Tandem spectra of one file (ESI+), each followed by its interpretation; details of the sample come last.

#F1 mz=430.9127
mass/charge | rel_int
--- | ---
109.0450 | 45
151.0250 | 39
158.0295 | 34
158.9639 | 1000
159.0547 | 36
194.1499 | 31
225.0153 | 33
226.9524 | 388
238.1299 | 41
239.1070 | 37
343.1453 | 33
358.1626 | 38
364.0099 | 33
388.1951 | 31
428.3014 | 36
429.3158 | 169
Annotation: Likely inorganic or metal-containing ion. (p = 0.80). RT 20.2 min.

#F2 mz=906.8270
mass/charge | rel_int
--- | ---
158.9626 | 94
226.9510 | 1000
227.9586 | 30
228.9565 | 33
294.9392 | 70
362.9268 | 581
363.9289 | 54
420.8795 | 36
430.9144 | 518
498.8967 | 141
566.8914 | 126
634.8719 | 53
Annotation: Likely salt cluster ion: C13H13O26Na14+. (p = 0.90). RT 20.3 min.

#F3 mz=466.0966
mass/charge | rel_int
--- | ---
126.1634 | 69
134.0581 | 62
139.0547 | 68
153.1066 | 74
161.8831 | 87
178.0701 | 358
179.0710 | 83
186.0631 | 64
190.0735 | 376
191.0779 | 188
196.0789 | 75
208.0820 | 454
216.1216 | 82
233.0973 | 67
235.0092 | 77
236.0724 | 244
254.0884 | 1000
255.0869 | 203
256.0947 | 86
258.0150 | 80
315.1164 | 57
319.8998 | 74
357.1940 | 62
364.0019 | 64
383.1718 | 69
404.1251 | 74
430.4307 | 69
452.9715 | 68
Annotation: Ion formula probably C14H21N5O11P+. (p = 0.57). RT 15.7 min.
Candidates for C14H20N5O11P [M+H]+, with the chance of each: O=C(O)C(CCO)Nc1nc2c(ncn2C2OC(COP(=O)(O)O)C(O)C2O)c(=O)[nH]1: 0.20 | O=C(O)C(O)CCNc1nc2c(ncn2C2OC(COP(=O)(O)O)C(O)C2O)c(=O)[nH]1: 0.09 | something else: 0.71
Assigned peaks: m/z 178.0701 C6H12NO5+ | m/z 139.0547 C11H7+

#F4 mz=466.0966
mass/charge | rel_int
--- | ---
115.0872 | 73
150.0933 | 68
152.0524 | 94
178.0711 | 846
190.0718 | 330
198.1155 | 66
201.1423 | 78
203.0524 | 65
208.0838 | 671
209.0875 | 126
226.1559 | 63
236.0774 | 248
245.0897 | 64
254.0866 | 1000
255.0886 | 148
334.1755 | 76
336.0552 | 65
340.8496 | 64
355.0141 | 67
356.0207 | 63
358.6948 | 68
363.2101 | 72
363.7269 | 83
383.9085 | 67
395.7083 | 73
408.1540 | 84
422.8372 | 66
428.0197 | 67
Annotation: Likely formula C14H20N5O11P ([M+H]+, ion C14H21N5O11P+). Likely class: Purine nucleotides. (p = 0.81). RT 15.6 min.
Candidates for C14H20N5O11P [M+H]+, with the chance of each: O=C(O)C(CCO)Nc1nc2c(ncn2C2OC(COP(=O)(O)O)C(O)C2O)c(=O)[nH]1: 0.19 | CC(Nc1nc2c(ncn2C2OC(COP(=O)(O)O)C(O)C2O)c(=O)[nH]1)C(O)C(=O)O (in silico): 0.07 | something else: 0.74
Assigned peaks: m/z 226.1559 C11H20N3O2+ | m/z 115.0872 C5H11N2O+

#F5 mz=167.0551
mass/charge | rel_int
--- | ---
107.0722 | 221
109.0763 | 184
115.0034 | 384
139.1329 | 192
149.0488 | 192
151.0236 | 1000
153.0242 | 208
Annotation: Ion formula probably C5H11O6+. (p = 0.68). RT 18.5 min.
Assigned peaks: m/z 151.0236 C4H7O6+ (loss of CH4) | m/z 115.0034 C4H3O4+ (loss of CH8O2)

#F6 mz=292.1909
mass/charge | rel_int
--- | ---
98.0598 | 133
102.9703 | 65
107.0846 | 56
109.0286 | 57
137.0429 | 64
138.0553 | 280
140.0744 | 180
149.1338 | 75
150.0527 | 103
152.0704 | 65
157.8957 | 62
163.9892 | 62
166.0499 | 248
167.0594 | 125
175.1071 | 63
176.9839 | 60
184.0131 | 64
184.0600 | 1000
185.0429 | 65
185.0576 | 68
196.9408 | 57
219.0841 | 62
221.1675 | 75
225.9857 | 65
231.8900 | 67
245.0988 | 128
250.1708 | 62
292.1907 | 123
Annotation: Ion formula probably C17H26NO3+. Much of the strong signal is not assigned to this ion. RT 14.5 min.

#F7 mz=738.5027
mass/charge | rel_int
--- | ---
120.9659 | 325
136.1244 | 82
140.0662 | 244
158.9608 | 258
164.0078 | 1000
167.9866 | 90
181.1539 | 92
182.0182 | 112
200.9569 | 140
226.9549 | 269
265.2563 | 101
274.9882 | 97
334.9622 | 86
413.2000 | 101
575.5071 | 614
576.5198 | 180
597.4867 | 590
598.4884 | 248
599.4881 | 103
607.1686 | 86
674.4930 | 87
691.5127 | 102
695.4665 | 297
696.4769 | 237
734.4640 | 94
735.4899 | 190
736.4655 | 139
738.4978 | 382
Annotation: Likely formula C39H74NO8P ([M+Na]+, ion C39H74NNaO8P+). (p = 0.74). RT 20.4 min.
Assigned peaks: m/z 738.4978 C39H74NNaO8P+ (precursor) | m/z 695.4665 C37H69NaO8P+ (loss of C2H5N) | m/z 182.0182 C2H10NNaO5P+ | m/z 164.0078 C2H8NNaO4P+

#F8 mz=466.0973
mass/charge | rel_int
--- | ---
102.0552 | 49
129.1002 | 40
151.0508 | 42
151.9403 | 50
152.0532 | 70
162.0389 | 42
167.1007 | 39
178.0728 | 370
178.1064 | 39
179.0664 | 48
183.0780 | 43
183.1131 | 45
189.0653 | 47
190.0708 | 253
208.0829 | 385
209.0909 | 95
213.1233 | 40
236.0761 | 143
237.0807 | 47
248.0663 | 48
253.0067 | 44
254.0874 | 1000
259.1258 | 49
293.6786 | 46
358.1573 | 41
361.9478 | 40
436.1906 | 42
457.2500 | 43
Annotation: Likely formula C14H20N5O11P ([M+H]+, ion C14H21N5O11P+). Likely class: Purine nucleotides. (p = 0.81). RT 15.7 min.
Candidates for C14H20N5O11P [M+H]+, with the chance of each: O=C(O)C(CCO)Nc1nc2c(ncn2C2OC(COP(=O)(O)O)C(O)C2O)c(=O)[nH]1: 0.19 | CC(Nc1nc2c(ncn2C2OC(COP(=O)(O)O)C(O)C2O)c(=O)[nH]1)C(O)C(=O)O (in silico): 0.07 | something else: 0.74
Assigned peaks: m/z 213.1233 C10H17N2O3+ | m/z 209.0909 C10H13N2O3+ | m/z 179.0664 C5H11N2O5+ | m/z 162.0389 C5H8NO5+ | m/z 102.0552 C4H8NO2+

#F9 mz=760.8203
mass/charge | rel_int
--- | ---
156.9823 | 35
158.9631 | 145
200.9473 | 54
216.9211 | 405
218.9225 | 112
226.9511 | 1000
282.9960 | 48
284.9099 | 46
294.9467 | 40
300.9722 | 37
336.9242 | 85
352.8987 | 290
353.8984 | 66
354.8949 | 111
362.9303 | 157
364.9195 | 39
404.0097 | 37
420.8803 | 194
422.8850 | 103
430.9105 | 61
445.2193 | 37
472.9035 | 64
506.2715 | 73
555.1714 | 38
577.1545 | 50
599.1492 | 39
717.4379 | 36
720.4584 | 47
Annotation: Likely salt cluster ion: C10H10O20ClNa12+. (p = 0.61). RT 20.4 min.

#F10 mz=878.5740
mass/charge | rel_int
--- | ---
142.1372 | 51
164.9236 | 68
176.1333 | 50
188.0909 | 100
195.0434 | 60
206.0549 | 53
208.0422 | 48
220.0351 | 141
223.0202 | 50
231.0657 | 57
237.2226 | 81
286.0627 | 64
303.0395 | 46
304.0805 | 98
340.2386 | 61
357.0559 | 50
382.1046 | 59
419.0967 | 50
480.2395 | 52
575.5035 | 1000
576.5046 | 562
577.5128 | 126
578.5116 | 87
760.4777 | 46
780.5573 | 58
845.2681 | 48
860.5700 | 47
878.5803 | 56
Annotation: Ion formula probably C45H85NO13P+. Likely class: Glycerophospholipids. (p = 0.74). RT 19.0 min.
Assigned peaks: m/z 878.5803 C45H85NO13P+ (precursor) | m/z 860.5700 C45H83NO12P+ (loss of H2O) | m/z 575.5035 C37H67O4+ | m/z 237.2226 C16H29O+ | m/z 231.0657 C13H11O4+ | m/z 220.0351 C7H11NO5P+ | m/z 188.0909 C8H14NO4+

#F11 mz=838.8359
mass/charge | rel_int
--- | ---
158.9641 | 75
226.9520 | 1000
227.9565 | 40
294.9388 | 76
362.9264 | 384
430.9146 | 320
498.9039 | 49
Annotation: Likely salt cluster ion: C9H8O17F12P2Na7+. (p = 0.76). RT 20.3 min.

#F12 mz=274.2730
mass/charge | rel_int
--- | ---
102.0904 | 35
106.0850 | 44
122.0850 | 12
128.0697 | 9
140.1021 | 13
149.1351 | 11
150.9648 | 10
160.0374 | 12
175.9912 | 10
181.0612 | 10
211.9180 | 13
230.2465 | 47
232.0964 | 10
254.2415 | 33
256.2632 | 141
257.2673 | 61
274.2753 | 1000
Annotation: Likely formula C16H35NO2 ([M+H]+, ion C16H36NO2+). (p = 0.81). RT 18.5 min.
Candidates, with the chance of each: Palmitic acid, CCCCCCCCCCCCCCCC(=O)O as [M+NH4]+: 0.16 | Lauryldiethanolamine, CCCCCCCCCCCCN(CCO)CCO as [M+H]+: 0.05 | something else: 0.79
Assigned peaks: m/z 274.2753 C16H36NO2+ (precursor) | m/z 256.2632 C16H34NO+ (loss of H2O) | m/z 230.2465 C14H32NO+ (loss of C2H4O) | m/z 106.0850 C4H12NO2+ | m/z 102.0904 C5H12NO+

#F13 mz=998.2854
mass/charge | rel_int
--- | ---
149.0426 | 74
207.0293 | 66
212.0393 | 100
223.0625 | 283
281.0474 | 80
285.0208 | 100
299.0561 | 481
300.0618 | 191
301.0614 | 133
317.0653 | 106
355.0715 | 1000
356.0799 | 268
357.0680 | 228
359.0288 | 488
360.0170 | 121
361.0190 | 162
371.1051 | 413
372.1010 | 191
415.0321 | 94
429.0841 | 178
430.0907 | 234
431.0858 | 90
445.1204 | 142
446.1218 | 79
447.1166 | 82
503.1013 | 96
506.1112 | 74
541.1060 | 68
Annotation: Likely siloxane background ion. (p = 0.95). RT 13.6 min.

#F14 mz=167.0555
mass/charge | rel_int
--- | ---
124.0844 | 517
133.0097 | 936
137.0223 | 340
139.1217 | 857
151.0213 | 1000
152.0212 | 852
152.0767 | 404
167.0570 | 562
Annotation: Ion formula probably C5H11O6+. This scan alone may not settle the call. Much of the strong signal is not assigned to this ion. RT 18.5 min.

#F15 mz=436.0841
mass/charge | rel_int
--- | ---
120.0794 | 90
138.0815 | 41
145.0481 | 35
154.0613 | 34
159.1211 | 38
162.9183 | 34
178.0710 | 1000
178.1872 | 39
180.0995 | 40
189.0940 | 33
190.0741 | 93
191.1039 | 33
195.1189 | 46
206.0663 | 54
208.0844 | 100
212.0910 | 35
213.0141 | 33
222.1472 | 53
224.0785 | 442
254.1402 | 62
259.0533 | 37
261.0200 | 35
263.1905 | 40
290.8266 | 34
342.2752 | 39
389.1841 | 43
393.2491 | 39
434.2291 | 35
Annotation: Tentatively CC(Nc1nc2c(ncn2C2OC(COP(=O)(O)O)C(O)C2O)c(=O)[nH]1)C(=O)O or a related isomer (C13H18N5O10P, [M+H]+). (p = 0.64). RT 18.5 min.
Candidates for C13H18N5O10P [M+H]+, with the chance of each: CC(Nc1nc2c(ncn2C2OC(COP(=O)(O)O)C(O)C2O)c(=O)[nH]1)C(=O)O: 0.43 | CC(Nc1nc2c(ncn2C2OC(COP(=O)(O)O)C(O)C2O)c(=O)[nH]1)OC=O: 0.06 | something else: 0.51
Assigned peaks: m/z 120.0794 C8H10N+

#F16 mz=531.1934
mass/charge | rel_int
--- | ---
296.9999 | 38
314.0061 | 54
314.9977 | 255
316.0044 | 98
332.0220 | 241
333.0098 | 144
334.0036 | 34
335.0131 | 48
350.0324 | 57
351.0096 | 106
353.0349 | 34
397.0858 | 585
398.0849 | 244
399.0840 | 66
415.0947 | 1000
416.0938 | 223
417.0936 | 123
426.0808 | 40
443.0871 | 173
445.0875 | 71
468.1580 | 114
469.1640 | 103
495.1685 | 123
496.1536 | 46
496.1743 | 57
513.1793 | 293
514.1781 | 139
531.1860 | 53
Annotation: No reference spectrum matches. No formula scored well. Losses from the precursor: H2O to 513.1793, 2 H2O to 495.1685. RT 14.4 min.

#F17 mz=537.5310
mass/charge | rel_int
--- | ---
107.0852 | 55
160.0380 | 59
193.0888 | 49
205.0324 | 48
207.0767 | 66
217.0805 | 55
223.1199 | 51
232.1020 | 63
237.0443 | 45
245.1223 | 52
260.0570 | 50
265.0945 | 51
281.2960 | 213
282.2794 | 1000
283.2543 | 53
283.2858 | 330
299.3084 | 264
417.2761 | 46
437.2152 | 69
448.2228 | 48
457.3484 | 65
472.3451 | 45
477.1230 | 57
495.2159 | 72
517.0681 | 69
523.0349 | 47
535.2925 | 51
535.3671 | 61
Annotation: Tentatively N-[2-(hexadecanoylamino)ethyl]hexadecanamide, CCCCCCCCCCCCCCCC(=O)NCCNC(=O)CCCCCCCCCCCCCCC or a related isomer (C34H68N2O2, [M+H]+). This scan alone may not settle the call. (p = 0.68). RT 13.7 min.
Candidates for C34H68N2O2 [M+H]+, with the chance of each: N-[2-(hexadecanoylamino)ethyl]hexadecanamide, CCCCCCCCCCCCCCCC(=O)NCCNC(=O)CCCCCCCCCCCCCCC: 0.68 | something else: 0.32
Assigned peaks: m/z 299.3084 C18H39N2O+ | m/z 282.2794 C18H36NO+ | m/z 281.2960 C18H37N2+ | m/z 107.0852 C8H11+

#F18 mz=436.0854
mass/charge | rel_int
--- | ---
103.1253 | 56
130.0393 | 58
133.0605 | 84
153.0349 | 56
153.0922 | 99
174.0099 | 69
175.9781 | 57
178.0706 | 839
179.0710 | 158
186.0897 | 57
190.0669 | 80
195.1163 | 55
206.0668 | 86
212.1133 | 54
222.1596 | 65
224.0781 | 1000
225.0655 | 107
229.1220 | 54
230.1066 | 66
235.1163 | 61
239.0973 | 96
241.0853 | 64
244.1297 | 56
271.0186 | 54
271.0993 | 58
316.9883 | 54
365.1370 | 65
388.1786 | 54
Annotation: Likely CC(Nc1nc2c(ncn2C2OC(COP(=O)(O)O)C(O)C2O)c(=O)[nH]1)C(=O)O or a close isomer (C13H18N5O10P, [M+H]+). Likely class: Purine nucleotides. (p = 0.74). RT 18.5 min.
Candidates for C13H18N5O10P [M+H]+, with the chance of each: CC(Nc1nc2c(ncn2C2OC(COP(=O)(O)O)C(O)C2O)c(=O)[nH]1)C(=O)O: 0.43 | CC(=O)C(O)Nc1nc2c(ncn2C2OC(COP(=O)(O)O)C(O)C2O)c(=O)[nH]1: 0.05 | CC(Nc1nc2c(ncn2C2OC(COP(=O)(O)O)C(O)C2O)c(=O)[nH]1)OC=O: 0.04 | something else: 0.48
Assigned peaks: m/z 239.0973 C6H15N4O6+ | m/z 153.0922 C9H13O2+ | m/z 133.0605 C4H9N2O3+ | m/z 130.0393 C7H4N3+

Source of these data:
Organism listed for the study: Colostethus panamansis
Instrument: maXis
Sample: medium: R2A broth; setting: dorsal skin; extract: ethyl acetate
Study: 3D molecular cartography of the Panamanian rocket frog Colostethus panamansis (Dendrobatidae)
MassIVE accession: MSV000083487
